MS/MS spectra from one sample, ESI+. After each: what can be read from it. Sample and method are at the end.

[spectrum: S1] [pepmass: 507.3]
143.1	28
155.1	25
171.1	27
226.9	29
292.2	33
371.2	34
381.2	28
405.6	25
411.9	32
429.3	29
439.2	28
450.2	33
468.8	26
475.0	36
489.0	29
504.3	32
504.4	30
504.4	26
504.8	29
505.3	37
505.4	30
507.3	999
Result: Tentative composition C29H47O7+. This scan alone may not settle the call. Retention time: 385 s.

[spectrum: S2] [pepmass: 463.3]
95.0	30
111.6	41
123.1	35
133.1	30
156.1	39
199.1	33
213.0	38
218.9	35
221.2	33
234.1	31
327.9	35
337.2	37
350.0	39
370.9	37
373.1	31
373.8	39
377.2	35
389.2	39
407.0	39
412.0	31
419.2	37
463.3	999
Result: Ion formula C25H44NaO6+; adduct and structure open. Another ion of the same compound would help confirm this. Retention time: 386 s.

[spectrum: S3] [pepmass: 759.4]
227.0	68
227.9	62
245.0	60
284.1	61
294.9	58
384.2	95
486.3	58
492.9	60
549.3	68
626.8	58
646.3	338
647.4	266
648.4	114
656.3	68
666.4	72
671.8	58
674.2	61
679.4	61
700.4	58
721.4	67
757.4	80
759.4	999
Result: Ion C41H60N4NaO8+, likely [M+Na]+ of C41H60N4O8; structure open. Likely class: Peptidomimetics. This scan alone may not settle the call. Retention time: 388 s.
Chance of each structure for C41H60N4O8 [M+Na]+: Tiahuramide A, C#CCCCC1OC(=O)C(C(C)CC)N(C)C(=O)C2CCCN2C(=O)C(Cc2ccccc2)OC(=O)C(C(C)C)N(C)C(=O)C(C(C)C)N=C(O)C1C (29%) | hantupeptin A, C#CCCCC1OC(=O)C(C(C)C)N(C)C(=O)C2CCCN2C(=O)C(Cc2ccccc2)OC(=O)C(C(C)CC)N(C)C(=O)C(C(C)C)NC(=O)C1C (13%) | Antanapeptin A, C#CCCCC1OC(=O)C(C(C)CC)N(C)C(=O)C2CCCN2C(=O)C(C(C)C)OC(=O)C(Cc2ccccc2)N(C)C(=O)C(C(C)C)NC(=O)C1C (4%) | something else (54%)

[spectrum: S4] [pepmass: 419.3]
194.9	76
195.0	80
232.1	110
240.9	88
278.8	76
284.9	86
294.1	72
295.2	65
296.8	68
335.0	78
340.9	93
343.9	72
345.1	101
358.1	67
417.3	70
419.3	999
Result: Ion formula C23H40NaO5+; adduct and structure open. Another ion of the same compound would help confirm this. Retention time: 388 s.

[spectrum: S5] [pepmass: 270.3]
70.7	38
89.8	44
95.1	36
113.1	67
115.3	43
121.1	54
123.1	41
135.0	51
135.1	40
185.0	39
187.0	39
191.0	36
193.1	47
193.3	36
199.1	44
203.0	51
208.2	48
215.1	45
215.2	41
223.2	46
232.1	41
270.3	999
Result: Tentative composition C18H40N+. This scan alone may not settle the call. Retention time: 394 s.

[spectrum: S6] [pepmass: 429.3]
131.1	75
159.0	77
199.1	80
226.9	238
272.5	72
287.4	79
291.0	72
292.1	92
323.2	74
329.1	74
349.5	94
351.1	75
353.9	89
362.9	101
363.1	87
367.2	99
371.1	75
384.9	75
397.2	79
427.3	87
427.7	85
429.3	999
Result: Tentative composition C22H46NaO6+. Another ion of the same compound would help confirm this. Retention time: 404 s.

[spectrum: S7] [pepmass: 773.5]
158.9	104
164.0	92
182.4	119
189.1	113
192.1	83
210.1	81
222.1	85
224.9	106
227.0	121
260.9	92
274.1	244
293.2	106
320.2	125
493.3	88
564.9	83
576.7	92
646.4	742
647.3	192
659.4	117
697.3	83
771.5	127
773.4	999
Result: Ion C42H62N4NaO8+, likely [M+Na]+ of C42H62N4O8; structure open. This scan alone may not settle the call. Retention time: 417 s.
Chance of each structure for C42H62N4O8 [M+Na]+: C#CCCCC1OC(=O)C(C(C)CC)N(C)C(=O)C2CCCN2C(=O)C(Cc2ccccc2)OC(=O)C(C(C)CC)N(C)C(=O)C(C(C)C)NC(=O)C1C (in silico) (18%) | something else (82%)

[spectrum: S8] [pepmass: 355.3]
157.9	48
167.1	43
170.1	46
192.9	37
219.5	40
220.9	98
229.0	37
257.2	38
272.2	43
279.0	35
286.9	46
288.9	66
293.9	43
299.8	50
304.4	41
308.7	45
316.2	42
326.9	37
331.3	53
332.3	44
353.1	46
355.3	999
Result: Ion formula C19H40NaO4+; adduct and structure open. Another ion of the same compound would help confirm this. Retention time: 421 s.

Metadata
Sample origin: Cyanobacteria
Acquired on: maXis
Preparation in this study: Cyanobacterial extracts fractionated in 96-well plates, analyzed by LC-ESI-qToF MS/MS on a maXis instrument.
Method: LC-ESI-qToF MS/MS, maXis
Study: Cyanobacteria
